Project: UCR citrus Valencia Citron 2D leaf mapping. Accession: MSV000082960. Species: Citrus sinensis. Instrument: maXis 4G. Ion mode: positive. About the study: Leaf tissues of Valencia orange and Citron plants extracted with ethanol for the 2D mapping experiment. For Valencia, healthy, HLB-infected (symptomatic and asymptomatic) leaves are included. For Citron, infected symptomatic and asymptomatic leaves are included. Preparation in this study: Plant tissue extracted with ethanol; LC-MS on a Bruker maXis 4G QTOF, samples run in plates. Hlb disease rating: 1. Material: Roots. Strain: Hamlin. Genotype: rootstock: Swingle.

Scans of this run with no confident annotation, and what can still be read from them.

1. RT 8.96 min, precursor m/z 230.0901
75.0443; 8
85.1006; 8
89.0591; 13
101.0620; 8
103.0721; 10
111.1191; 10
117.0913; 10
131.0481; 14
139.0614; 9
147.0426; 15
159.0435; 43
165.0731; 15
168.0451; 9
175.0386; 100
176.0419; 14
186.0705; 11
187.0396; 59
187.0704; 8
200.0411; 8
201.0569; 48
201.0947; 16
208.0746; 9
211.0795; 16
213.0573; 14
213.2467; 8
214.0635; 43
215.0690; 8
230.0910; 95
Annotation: Ion formula C14H13O3+; adduct and structure open. What was isolated is the M+1 isotope of that ion.

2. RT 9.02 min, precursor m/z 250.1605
143.0714; 3
144.0825; 4
167.0512; 2
168.0777; 2
176.0637; 2
180.0856; 2
183.1035; 4
187.9825; 2
193.0901; 3
194.0966; 4 "C14H12N+ (loss of C4H8)"
202.9859; 2
203.0638; 2
204.0856; 3
205.0950; 8
206.1012; 5
206.9789; 2
207.1072; 4
214.0721; 3
217.0874; 3
220.1120; 19 "C16H14N+ (loss of C2H6)"
220.1497; 3
221.1220; 5
234.0725; 3
234.1290; 31 "C17H16N+ (loss of CH4)"
235.1351; 18 "C17H17N+•"
236.1437; 6 "C17H18N+ (loss of CH2)"
246.1099; 3
250.1591; 100 "precursor"
Annotation: Likely formula C18H19N ([M+H]+, ion C18H20N+). A better scan would help confirm this.

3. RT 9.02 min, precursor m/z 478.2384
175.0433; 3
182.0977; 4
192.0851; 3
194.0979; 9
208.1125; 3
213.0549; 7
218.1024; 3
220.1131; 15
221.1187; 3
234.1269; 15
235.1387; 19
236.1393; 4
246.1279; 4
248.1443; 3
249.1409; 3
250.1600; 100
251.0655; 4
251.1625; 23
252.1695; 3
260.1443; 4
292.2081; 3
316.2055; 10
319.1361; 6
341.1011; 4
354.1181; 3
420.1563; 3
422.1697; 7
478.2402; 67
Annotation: Formula candidates: C24H36N3O5S+ 0.13.

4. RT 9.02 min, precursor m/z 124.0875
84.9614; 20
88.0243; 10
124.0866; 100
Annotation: Best ion formula, uncertain: C6H10N3+. A better scan would help confirm this.

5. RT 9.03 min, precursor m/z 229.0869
133.0709; 1
153.0672; 1
155.0822; 2
156.0530; 1
157.0475; 1
159.0460; 4
171.0458; 1
172.0529; 2 "C11H8O2+•"
173.0610; 1 "C11H9O2+ (loss of C3H4O)"
174.9993; 1
175.0401; 19 "C10H7O3+ (loss of C4H6)"
176.0434; 2
184.0791; 1
185.0634; 2
187.0394; 6 "C11H7O3+ (loss of C3H6)"
187.0810; 1
188.0640; 1
188.0823; 1
193.9600; 1
199.0392; 2 "C12H7O3+ (loss of C2H6)"
200.0447; 1
201.0466; 2
201.0895; 1
205.1168; 1
211.0771; 1 "C14H11O2+ (loss of H2O)"
213.0554; 6 "C13H9O3+ (loss of CH4)"
214.0587; 2
229.0871; 100 "precursor"
Annotation: Likely formula C14H12O3 ([M+H]+, ion C14H13O3+). Class: Coumarins and derivatives. A better scan would help confirm this.
Possible structures for C14H12O3 [M+H]+ (probability): Seselin, CC1(C)C=Cc2c(ccc3ccc(=O)oc23)O1: 0.08; angenomalin, C=C(C)C1Cc2c(ccc3ccc(=O)oc23)O1: 0.07; something else: 0.85

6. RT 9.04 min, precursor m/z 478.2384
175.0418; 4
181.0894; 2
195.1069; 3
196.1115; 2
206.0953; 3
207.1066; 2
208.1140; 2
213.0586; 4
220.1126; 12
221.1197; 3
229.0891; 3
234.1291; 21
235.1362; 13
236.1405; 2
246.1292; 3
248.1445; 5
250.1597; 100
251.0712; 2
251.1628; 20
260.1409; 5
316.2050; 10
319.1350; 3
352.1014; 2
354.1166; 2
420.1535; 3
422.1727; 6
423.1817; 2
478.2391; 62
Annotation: Formula candidates: C24H36N3O5S+ 0.14.

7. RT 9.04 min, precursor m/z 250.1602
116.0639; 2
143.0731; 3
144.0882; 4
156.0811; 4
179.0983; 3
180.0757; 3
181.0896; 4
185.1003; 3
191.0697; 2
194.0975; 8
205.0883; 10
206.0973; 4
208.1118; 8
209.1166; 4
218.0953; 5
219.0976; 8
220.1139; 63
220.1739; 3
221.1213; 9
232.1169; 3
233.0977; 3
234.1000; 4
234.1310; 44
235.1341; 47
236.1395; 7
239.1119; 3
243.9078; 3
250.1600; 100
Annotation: Ion formula C18H20N+; adduct and structure open. A better scan would help confirm this.

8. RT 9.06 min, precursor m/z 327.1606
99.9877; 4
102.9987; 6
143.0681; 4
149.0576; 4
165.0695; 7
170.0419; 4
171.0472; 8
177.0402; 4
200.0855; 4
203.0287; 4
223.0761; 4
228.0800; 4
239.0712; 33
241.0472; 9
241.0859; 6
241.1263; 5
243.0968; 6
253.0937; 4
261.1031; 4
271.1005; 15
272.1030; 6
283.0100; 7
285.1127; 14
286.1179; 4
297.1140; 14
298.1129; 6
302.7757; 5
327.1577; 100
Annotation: Likely formula C20H22O4 ([M+H]+, ion C20H23O4+).
